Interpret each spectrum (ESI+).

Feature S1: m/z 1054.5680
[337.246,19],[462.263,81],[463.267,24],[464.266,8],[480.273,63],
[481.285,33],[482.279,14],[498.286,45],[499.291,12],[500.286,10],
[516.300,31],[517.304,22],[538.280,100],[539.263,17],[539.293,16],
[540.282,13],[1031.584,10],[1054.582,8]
Ion formula C52H90N2NaO14S2+; adduct and structure open. The selected precursor is its M+1 isotope peak. RT = 4.6 min

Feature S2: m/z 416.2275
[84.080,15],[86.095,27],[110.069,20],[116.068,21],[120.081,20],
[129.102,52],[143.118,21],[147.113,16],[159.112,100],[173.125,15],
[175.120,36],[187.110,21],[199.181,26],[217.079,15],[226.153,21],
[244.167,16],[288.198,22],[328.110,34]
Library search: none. Formula: undetermined. Low-mass fragments fit 120.081 C8H10N+, 86.095 C5H12N+, 84.080 C5H10N+. RT = 4.0 min

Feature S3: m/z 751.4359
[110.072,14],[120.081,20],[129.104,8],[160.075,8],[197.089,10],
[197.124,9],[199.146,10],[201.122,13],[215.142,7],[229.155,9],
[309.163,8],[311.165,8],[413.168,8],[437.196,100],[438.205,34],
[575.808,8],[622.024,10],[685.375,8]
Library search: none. Formula: undetermined. Low-mass fragments fit 120.081 C8H10N+. RT = 6.0 min

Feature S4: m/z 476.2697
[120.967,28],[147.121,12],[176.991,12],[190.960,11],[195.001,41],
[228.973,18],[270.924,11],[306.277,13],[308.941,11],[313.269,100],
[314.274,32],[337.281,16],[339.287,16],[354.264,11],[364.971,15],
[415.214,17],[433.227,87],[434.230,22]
Ion formula C21H44NNaO7P+; adduct and structure open. A better scan would help confirm this. RT = 6.6 min

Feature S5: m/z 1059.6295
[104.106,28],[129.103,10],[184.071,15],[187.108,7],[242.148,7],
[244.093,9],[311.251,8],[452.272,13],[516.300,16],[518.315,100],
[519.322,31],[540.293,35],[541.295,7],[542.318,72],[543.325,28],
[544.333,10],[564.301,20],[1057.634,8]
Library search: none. Formula: undetermined. Low-mass fragments fit 129.103 C6H13N2O+, 104.106 C5H14NO+. RT = 6.2 min

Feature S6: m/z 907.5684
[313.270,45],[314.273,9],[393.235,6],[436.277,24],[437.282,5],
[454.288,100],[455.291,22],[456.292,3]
Probably PE O-16:0, C21H44NO7P, as [2M+H]+. This ion alone may not settle the call. RT = 6.6 min

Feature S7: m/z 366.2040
[86.093,8],[114.093,7],[116.059,12],[120.078,26],[128.106,7] <C7H14NO+>,
[129.106,13],[130.062,8],[162.091,8] <C10H12NO+>,[166.064,7] <C12H8N+>,[173.129,100] <C8H17N2O2+>,
[174.133,10],[205.093,7],[207.084,8],[207.109,11],[215.141,12],
[235.145,8] <C13H19N2O2+>,[245.136,7],[254.140,8] <C13H20NO4+>
Ion formula probably C18H28N3O5+. The call may need more than this one scan. RT = 4.1 min

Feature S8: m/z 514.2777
[126.021,100] <C2H8NO3S+>,[129.101,9],[229.151,9],[307.241,10] <C23H31+>,[325.248,9],
[335.232,32],[336.237,14],[337.250,24] <C24H33O+>,[353.246,36] <C24H33O2+>,[355.260,12] <C24H35O2+>,
[371.255,21] <C24H35O3+>,[460.248,25],[462.261,29],[478.257,36] <C26H40NO5S+ (2 H2O lost)>,[479.266,9],
[480.273,21],[496.268,34] <C26H42NO6S+ (H2O lost)>,[497.272,16]
Ion formula probably C26H44NO7S+. Class: Steroids and steroid derivatives. A better scan would help confirm this. RT = 4.3 min

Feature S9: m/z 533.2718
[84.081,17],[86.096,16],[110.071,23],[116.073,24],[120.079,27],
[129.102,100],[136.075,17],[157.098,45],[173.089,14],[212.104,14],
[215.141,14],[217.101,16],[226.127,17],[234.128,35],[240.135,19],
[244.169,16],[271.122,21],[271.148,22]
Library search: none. Formula: undetermined. Low-mass fragments fit 86.096 C5H12N+, 84.081 C5H10N+. RT = 3.9 min

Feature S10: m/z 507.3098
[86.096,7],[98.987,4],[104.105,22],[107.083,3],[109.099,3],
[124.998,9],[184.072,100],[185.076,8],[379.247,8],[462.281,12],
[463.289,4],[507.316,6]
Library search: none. Formula: undetermined. Low-mass fragments fit 104.105 C5H14NO+, 86.096 C5H12N+. RT = 6.2 min

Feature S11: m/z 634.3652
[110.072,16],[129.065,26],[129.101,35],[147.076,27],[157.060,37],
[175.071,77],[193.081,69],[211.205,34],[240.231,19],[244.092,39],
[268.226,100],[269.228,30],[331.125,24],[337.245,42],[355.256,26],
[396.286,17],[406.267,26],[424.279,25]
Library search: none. Formula: undetermined. RT = 5.8 min

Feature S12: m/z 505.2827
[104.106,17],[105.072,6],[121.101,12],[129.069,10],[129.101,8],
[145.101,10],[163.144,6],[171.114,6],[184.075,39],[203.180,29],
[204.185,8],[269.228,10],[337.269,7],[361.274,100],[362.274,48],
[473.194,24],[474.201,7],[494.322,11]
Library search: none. Formula: undetermined. Low-mass fragments fit 145.101 C11H13+, 121.101 C9H13+, 104.106 C5H14NO+. RT = 6.3 min

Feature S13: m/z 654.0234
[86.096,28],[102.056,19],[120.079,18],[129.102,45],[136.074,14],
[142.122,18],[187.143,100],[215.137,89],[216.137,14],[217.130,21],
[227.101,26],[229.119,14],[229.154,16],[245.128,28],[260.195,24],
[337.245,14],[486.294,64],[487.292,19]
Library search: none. Formula: undetermined. Low-mass fragments fit 102.056 C4H8NO2+, 86.096 C5H12N+. RT = 4.7 min

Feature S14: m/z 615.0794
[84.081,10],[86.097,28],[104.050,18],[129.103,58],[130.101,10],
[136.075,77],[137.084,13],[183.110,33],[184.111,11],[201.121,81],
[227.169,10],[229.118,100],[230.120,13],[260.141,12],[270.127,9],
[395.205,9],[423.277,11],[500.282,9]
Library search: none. Formula: undetermined. Low-mass fragments fit 129.103 C6H13N2O+, 104.050 C7H6N+, 86.097 C5H12N+, 84.081 C5H10N+. RT = 5.8 min

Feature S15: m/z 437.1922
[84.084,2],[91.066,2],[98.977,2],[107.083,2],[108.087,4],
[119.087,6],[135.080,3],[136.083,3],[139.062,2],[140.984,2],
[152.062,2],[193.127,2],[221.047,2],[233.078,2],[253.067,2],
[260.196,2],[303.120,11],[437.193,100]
Ion formula C24H30NaO6+; adduct and structure open. This ion alone may not settle the call. RT = 6.0 min

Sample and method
Sample origin: Mus musculus
Acquired on: maXis
Preparation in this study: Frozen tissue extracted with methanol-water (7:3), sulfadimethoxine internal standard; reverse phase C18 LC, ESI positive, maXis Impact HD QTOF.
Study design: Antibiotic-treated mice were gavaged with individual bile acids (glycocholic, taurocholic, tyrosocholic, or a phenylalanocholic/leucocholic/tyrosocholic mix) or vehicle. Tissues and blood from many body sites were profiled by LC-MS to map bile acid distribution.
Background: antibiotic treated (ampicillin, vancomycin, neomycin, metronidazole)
Treatment: vehicle gavage
Health: healthy
Method: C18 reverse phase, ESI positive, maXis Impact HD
Material: duodenum
Extract: methanol-water (7:3)
Title: Antibiotic Mice All Tissue
Keywords: Antibiotics, Bile Acids, Mice tissue
MassIVE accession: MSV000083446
